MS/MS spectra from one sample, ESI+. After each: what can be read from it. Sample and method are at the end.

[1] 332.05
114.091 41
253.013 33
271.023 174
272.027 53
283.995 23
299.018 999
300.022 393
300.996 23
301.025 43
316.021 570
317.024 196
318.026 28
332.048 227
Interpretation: Tentative composition C16H11O8+. What was isolated is the M+1 isotope of that ion. Estimated probability 0.56. RT 173 s.

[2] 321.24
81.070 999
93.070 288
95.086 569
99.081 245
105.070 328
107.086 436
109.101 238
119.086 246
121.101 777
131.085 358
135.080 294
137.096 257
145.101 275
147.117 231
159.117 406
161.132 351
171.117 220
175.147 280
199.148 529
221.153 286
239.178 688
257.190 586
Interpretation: Fragments with one fitting formula: 119.086 C9H11+, 109.101 C8H13+, 107.086 C8H11+, 105.070 C8H9+, 99.081 C6H11O+, 95.086 C7H11+, 93.070 C7H9+, 81.070 C6H9+. No formula scored well. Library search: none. RT 165 s.

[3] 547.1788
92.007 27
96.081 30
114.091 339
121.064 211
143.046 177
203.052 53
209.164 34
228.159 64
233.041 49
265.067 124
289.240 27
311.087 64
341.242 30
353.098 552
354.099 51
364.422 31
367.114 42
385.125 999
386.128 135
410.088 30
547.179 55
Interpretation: Fragments with one fitting formula: 114.091 C6H12NO+. No formula scored well. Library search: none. RT 168 s.

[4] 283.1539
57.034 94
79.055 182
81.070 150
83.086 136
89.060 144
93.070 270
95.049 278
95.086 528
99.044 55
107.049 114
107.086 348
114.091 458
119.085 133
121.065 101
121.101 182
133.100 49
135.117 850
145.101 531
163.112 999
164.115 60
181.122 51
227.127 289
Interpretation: Fragments with one fitting formula: 145.101 C11H13+, 119.085 C9H11+, 114.091 C6H12NO+, 107.086 C8H11+, 107.049 C7H7O+, 99.044 C5H7O2+, 95.086 C7H11+, 95.049 C6H7O+, 93.070 C7H9+, 89.060 C4H9O2+, 83.086 C6H11+, 81.070 C6H9+, 79.055 C6H7+, 57.034 C3H5O+. No formula scored well. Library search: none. RT 167 s.

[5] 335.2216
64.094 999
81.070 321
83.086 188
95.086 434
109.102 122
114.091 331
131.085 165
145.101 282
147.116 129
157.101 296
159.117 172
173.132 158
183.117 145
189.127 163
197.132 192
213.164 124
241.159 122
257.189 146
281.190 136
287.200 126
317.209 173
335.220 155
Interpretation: Fragments with one fitting formula: 173.132 C13H17+, 159.117 C12H15+, 157.101 C12H13+, 145.101 C11H13+, 114.091 C6H12NO+, 109.102 C8H13+, 95.086 C7H11+, 83.086 C6H11+, 81.070 C6H9+. No formula scored well. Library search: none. RT 165 s.

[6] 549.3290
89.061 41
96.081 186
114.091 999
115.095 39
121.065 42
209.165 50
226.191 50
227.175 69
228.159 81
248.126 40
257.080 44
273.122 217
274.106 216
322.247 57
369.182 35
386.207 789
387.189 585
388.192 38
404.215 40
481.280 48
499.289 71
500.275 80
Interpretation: Fragments with one fitting formula: 114.091 C6H12NO+, 96.081 C6H10N+. No formula scored well. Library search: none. RT 168 s.

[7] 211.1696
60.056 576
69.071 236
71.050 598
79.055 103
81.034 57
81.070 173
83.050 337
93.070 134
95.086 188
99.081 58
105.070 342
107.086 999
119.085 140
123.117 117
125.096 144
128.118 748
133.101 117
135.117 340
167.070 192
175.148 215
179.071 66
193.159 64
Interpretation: Fragments with one fitting formula: 125.096 C8H13O+, 107.086 C8H11+, 99.081 C6H11O+, 95.086 C7H11+, 93.070 C7H9+, 83.050 C5H7O+, 81.070 C6H9+, 81.034 C5H5O+, 79.055 C6H7+, 71.050 C4H7O+, 69.071 C5H9+. No formula scored well. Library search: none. RT 163 s.

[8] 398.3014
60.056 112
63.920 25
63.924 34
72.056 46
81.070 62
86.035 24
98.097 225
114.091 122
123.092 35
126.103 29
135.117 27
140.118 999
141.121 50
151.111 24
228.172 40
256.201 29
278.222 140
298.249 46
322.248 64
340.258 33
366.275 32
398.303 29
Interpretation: Fragments with one fitting formula: 140.118 C7H14N3+, 114.091 C6H12NO+, 98.097 C6H12N+, 81.070 C6H9+. No formula scored well. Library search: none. RT 166 s.

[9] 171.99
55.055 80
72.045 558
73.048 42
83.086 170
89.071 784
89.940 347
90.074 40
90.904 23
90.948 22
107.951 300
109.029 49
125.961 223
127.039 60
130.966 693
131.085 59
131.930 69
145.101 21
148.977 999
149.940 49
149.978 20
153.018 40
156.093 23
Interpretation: Reads as inorganic or metal-containing ion. Estimated probability 0.80. RT 172 s.

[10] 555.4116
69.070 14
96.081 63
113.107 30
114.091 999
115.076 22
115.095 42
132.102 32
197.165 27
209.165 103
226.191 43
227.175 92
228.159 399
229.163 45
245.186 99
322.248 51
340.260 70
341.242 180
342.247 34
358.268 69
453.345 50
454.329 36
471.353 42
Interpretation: Fragments with one fitting formula: 114.091 C6H12NO+, 96.081 C6H10N+. No formula scored well. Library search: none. RT 167 s.

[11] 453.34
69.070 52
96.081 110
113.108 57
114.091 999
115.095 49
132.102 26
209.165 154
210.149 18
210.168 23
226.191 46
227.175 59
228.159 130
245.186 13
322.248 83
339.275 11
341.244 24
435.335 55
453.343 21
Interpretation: Fragments with one fitting formula: 114.091 C6H12NO+, 113.108 C6H13N2+, 96.081 C6H10N+, 69.070 C5H9+. No formula scored well. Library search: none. RT 165 s.

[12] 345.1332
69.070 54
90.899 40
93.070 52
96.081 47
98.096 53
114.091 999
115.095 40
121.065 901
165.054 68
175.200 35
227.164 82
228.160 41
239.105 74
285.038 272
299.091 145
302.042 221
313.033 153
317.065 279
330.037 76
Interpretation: Fragments with one fitting formula: 121.065 C8H9O+, 114.091 C6H12NO+, 98.096 C6H12N+, 93.070 C7H9+, 69.070 C5H9+. No formula scored well. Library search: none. RT 168 s.

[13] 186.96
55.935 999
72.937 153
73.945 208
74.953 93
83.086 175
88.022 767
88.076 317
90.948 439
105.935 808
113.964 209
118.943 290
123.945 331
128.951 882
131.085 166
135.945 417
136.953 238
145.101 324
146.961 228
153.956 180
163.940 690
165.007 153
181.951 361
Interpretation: Reads as inorganic or metal-containing ion. Estimated probability 0.80. RT 172 s.

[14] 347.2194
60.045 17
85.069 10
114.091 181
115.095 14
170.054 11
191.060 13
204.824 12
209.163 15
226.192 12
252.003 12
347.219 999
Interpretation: Fragments with one fitting formula: 114.091 C6H12NO+, 60.045 C2H6NO+. No formula scored well. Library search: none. RT 172 s.

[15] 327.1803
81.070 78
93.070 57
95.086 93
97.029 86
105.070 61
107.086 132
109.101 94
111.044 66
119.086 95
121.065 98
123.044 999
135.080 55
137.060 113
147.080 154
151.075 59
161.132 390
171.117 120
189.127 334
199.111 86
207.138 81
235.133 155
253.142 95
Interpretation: Fragments with one fitting formula: 161.132 C12H17+, 123.044 C7H7O2+, 121.065 C8H9O+, 119.086 C9H11+, 111.044 C6H7O2+, 109.101 C8H13+, 107.086 C8H11+, 105.070 C8H9+, 97.029 C5H5O2+, 95.086 C7H11+, 93.070 C7H9+, 81.070 C6H9+. No formula scored well. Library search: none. RT 175 s.

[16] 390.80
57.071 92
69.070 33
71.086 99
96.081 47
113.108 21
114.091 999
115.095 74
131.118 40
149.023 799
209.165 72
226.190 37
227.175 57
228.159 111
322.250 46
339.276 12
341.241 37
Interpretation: Fragments with one fitting formula: 114.091 C6H12NO+, 71.086 C5H11+, 57.071 C4H9+. No formula scored well. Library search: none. RT 163 s.

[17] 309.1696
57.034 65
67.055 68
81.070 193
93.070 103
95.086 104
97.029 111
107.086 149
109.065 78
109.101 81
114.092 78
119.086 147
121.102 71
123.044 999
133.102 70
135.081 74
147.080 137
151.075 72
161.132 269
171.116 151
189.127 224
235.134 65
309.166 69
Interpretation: Fragments with one fitting formula: 171.116 C13H15+, 161.132 C12H17+, 135.081 C9H11O+, 123.044 C7H7O2+, 119.086 C9H11+, 114.092 C6H12NO+, 109.101 C8H13+, 109.065 C7H9O+, 107.086 C8H11+, 97.029 C5H5O2+, 95.086 C7H11+, 93.070 C7H9+, 81.070 C6H9+, 67.055 C5H7+, 57.034 C3H5O+. No formula scored well. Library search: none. RT 175 s.

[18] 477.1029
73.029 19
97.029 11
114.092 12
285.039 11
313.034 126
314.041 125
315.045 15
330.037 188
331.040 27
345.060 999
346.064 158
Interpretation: No formula scored well. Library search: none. RT 176 s.

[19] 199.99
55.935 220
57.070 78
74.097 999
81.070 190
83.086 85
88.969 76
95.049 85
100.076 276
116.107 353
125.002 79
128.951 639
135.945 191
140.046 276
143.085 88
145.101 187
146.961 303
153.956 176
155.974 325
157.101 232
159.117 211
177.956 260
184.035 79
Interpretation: Probably not a sample metabolite as such: iron adduct ion, FeC4H13O3Cl+. Estimated probability 0.94. RT 172 s.

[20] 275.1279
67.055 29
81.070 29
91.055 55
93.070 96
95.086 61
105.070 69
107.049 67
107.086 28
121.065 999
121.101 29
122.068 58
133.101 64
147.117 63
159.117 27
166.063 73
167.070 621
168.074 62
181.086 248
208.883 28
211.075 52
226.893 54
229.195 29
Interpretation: Fragments with one fitting formula: 121.065 C8H9O+, 107.049 C7H7O+, 105.070 C8H9+, 95.086 C7H11+, 93.070 C7H9+, 91.055 C7H7+. No formula scored well. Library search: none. RT 164 s.

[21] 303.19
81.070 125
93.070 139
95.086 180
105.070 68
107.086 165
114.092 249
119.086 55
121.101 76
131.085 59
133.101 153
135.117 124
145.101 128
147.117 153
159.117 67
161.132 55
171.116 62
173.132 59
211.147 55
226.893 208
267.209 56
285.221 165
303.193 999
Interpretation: Fragments with one fitting formula: 173.132 C13H17+, 159.117 C12H15+, 145.101 C11H13+, 131.085 C10H11+, 119.086 C9H11+, 114.092 C6H12NO+, 107.086 C8H11+, 105.070 C8H9+, 95.086 C7H11+, 93.070 C7H9+, 81.070 C6H9+. No formula scored well. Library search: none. RT 170 s.

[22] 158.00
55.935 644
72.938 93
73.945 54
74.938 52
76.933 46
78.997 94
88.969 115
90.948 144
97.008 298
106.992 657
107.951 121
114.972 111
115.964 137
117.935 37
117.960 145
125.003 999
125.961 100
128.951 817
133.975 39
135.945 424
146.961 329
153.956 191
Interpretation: Reads as inorganic or metal-containing ion. Estimated probability 0.80. RT 173 s.

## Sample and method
Organism or sample type: Euphorbiaceae
Acquired on: Q-Exactive Plus
Preparation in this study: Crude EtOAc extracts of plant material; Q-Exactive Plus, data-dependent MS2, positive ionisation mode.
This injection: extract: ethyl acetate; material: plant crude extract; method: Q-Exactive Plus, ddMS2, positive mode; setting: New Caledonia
Project: New Caledonian Euphorbiaceae part1
Keywords: euphorbiaceae, new-caledonia
Accession: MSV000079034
